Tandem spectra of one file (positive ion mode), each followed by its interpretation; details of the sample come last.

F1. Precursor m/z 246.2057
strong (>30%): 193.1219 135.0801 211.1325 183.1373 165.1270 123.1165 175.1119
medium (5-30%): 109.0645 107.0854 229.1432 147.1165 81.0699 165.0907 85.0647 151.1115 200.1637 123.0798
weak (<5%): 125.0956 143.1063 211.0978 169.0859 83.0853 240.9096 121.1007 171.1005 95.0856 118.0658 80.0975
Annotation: Ion formula probably C13H28NO3+. Confidence 0.85. Retention time: 2.5 min.
Fragment ions: 200.1637 C11H22NO2+ (C2H6O lost); 183.1373 C11H19O2+ (C2H9NO lost); 165.1270 C11H17O+ (C2H11NO2 lost); 151.1115 C10H15O+ (C3H13NO2 lost); 147.1165 C11H15+ (C2H13NO3 lost); 143.1063 C8H15O2+; 135.0801 C9H11O+; 125.0956 C8H13O+; 123.1165 C9H15+; 123.0798 C8H11O+; 109.0645 C7H9O+; 107.0854 C8H11+; 85.0647 C5H9O+; 81.0699 C6H9+

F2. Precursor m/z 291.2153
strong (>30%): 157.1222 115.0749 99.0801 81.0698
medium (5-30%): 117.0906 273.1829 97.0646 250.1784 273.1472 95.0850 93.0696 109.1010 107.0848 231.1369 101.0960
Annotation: Likely formula C15H30O5 ([M+H]+, ion C15H31O5+). Confidence 0.82. Retention time: 3.5 min.
Fragment ions: 157.1222 C9H17O2+; 117.0906 C6H13O2+; 115.0749 C6H11O2+; 109.1010 C8H13+; 107.0848 C8H11+; 101.0960 C6H13O+; 99.0801 C6H11O+; 97.0646 C6H9O+; 95.0850 C7H11+; 93.0696 C7H9+; 81.0698 C6H9+

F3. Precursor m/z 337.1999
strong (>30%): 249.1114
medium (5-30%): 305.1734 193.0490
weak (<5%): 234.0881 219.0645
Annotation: Ion formula probably C19H29O5+. Confidence 0.81. Retention time: 4.8 min.
Fragment ions: 305.1734 C18H25O4+ (CH4O lost); 249.1114 C14H17O4+ (C5H12O lost); 193.0490 C10H9O4+

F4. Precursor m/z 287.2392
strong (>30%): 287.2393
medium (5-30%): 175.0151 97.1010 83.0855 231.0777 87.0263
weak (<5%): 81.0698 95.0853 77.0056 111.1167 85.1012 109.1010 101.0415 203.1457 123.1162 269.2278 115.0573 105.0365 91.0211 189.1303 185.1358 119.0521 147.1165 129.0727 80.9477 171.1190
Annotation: Likely formula C17H34OS ([M+H]+, ion C17H35OS+). A better scan would help confirm this. Confidence 0.85. Retention time: 6.1 min.
Fragment ions: 287.2393 C17H35OS+ (precursor); 203.1457 C11H23OS+ (C6H12 lost); 189.1303 C10H21OS+ (C7H14 lost); 123.1162 C9H15+; 115.0573 C6H11S+; 111.1167 C8H15+; 109.1010 C8H13+; 105.0365 C4H9OS+; 101.0415 C5H9S+; 97.1010 C7H13+; 95.0853 C7H11+; 91.0211 C3H7OS+; 87.0263 C4H7S+; 85.1012 C6H13+; 83.0855 C6H11+; 81.0698 C6H9+; 77.0056 C2H5OS+

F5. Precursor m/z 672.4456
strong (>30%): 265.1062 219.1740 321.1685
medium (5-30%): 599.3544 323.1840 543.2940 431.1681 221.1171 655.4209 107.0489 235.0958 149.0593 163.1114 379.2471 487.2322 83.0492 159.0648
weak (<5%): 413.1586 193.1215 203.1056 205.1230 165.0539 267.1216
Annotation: Likely formula C39H58O8 ([M+NH4]+, ion C39H62NO8+). Confidence 0.89. Retention time: 6.7 min.
Fragment ions: 655.4209 C39H59O8+ (NH3 lost); 599.3544 C35H51O8+ (C4H11N lost); 543.2940 C31H43O8+; 487.2322 C27H35O8+; 431.1681 C23H27O8+; 379.2471 C22H35O5+; 323.1840 C18H27O5+; 321.1685 C18H25O5+; 265.1062 C14H17O5+; 235.0958 C13H15O4+; 221.1171 C13H17O3+; 219.1740 C15H23O+; 203.1056 C13H15O2+; 193.1215 C12H17O2+; 163.1114 C11H15O+; 159.0648 C7H11O4+; 149.0593 C9H9O2+; 107.0489 C7H7O+; 83.0492 C5H7O+

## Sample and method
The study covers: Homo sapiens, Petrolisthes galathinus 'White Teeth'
Acquired on: Q Exactive
Preparation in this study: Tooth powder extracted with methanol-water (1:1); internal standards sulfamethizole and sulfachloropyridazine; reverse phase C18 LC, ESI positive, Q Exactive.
Extract: methanol-water (1:1)
Method: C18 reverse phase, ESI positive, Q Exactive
Title: phase2 1000 teeth
